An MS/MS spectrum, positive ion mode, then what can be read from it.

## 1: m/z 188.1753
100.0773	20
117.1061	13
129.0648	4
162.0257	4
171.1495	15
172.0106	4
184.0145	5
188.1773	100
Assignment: Neutral losses: NH3 to 171.1495. Fragments with one fitting formula: 171.1495 C9H19N2O+. Formula: undetermined. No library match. Observed at 16 s.

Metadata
Organism or sample type: Mus musculus
Acquired on: maXis
Study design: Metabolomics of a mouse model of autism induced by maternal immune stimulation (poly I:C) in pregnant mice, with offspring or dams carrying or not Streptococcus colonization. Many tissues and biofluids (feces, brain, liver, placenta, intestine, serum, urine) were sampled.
Sample: material: feces
Title: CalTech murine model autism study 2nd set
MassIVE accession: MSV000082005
